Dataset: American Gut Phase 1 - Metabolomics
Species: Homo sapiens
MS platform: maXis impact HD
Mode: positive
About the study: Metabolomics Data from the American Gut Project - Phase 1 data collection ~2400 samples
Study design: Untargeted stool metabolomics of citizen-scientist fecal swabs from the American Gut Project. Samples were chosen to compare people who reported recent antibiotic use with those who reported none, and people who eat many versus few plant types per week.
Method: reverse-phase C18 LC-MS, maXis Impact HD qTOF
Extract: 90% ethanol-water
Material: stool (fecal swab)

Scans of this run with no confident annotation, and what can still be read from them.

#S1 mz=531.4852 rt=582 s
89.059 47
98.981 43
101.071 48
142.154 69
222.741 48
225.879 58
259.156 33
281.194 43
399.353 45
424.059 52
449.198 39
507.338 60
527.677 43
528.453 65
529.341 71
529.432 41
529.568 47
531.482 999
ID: The ion is C32H64N2NaO2+. This ion alone may not settle the call.

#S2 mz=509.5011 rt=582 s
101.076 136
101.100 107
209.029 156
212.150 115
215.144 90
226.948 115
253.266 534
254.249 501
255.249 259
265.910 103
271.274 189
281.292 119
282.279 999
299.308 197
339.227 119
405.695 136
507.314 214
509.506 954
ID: Tentative composition C32H65N2O2+. This scan alone may not settle the call.

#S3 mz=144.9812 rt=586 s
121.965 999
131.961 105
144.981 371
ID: Reads as inorganic or metal-containing ion.

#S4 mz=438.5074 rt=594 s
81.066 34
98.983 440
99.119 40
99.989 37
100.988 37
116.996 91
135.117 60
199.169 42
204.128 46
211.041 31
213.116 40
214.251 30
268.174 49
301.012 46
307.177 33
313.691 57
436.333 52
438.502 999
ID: Reads as inorganic or metal-containing ion. This scan alone may not settle the call.

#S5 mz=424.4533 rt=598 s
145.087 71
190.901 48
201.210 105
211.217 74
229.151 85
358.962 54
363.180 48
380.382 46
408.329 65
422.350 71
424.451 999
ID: Tentative composition C28H58NO+. This scan alone may not settle the call.

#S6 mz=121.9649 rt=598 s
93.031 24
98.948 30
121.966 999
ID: Reads as inorganic or metal-containing ion. This scan alone may not settle the call.

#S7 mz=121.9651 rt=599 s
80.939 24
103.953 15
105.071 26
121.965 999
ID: Reads as inorganic or metal-containing ion. This scan alone may not settle the call.

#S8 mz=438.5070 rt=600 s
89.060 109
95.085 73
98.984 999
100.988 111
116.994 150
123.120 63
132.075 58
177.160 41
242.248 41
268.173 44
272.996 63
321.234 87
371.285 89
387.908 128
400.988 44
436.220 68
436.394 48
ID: Reads as inorganic or metal-containing ion.

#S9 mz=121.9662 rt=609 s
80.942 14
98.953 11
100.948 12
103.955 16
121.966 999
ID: Reads as inorganic or metal-containing ion.

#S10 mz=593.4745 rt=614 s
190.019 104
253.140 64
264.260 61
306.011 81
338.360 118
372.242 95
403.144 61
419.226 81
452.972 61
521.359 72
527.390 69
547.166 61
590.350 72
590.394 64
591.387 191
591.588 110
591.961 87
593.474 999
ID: Tentative composition C36H65O6+. This scan alone may not settle the call.

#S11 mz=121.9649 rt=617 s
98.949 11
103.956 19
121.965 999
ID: Reads as inorganic or metal-containing ion. This scan alone may not settle the call.

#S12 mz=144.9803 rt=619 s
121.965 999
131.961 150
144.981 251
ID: Reads as inorganic or metal-containing ion.

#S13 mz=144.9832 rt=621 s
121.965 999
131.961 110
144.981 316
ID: Tentative composition C5H2N2NaS+. This scan alone may not settle the call. Some main peaks are unassigned, so the spectrum may be mixed.

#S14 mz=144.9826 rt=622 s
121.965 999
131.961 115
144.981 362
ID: Reads as inorganic or metal-containing ion.

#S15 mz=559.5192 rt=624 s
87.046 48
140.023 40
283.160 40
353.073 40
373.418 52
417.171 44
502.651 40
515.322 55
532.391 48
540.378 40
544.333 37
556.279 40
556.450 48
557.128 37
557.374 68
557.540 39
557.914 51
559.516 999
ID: Tentative composition C34H68N2NaO2+. This ion alone may not settle the call.

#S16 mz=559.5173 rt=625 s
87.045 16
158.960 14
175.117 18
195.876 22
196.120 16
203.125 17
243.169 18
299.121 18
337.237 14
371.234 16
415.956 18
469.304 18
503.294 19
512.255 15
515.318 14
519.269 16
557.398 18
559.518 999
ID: Tentative composition C34H68N2NaO2+. This ion alone may not settle the call.

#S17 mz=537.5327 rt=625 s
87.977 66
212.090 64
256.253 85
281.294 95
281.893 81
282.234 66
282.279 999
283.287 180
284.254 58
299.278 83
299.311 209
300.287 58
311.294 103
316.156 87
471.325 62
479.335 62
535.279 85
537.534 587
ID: Tentative composition C34H69N2O2+.
Chance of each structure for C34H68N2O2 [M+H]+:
N-[2-(hexadecanoylamino)ethyl]hexadecanamide, CCCCCCCCCCCCCCCC(=O)NCCNC(=O)CCCCCCCCCCCCCCC: 38%
not listed: 62%
Peak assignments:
537.534 C34H69N2O2+ (precursor)
311.294 C20H39O2+
282.279 C18H36NO+
281.294 C18H37N2+

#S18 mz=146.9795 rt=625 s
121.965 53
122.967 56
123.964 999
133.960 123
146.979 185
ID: Reads as inorganic or metal-containing ion.

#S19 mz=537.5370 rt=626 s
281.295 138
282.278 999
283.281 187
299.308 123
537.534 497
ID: Tentatively N-[2-(hexadecanoylamino)ethyl]hexadecanamide, CCCCCCCCCCCCCCCC(=O)NCCNC(=O)CCCCCCCCCCCCCCC or a related isomer (C34H68N2O2, [M+H]+). Class: Fatty Acyls.
Chance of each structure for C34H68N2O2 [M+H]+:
N-[2-(hexadecanoylamino)ethyl]hexadecanamide, CCCCCCCCCCCCCCCC(=O)NCCNC(=O)CCCCCCCCCCCCCCC: 69%
not listed: 31%
Peak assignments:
537.534 C34H69N2O2+ (precursor)
282.278 C18H36NO+
281.295 C18H37N2+

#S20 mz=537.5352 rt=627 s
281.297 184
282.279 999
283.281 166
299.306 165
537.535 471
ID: Tentatively N-[2-(hexadecanoylamino)ethyl]hexadecanamide, CCCCCCCCCCCCCCCC(=O)NCCNC(=O)CCCCCCCCCCCCCCC or a related isomer (C34H68N2O2, [M+H]+). This scan alone may not settle the call.
Chance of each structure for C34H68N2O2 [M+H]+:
N-[2-(hexadecanoylamino)ethyl]hexadecanamide, CCCCCCCCCCCCCCCC(=O)NCCNC(=O)CCCCCCCCCCCCCCC: 63%
not listed: 37%
Peak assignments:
537.535 C34H69N2O2+ (precursor)
299.306 C18H39N2O+
282.279 C18H36NO+

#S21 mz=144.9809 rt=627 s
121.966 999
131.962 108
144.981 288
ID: Reads as inorganic or metal-containing ion.
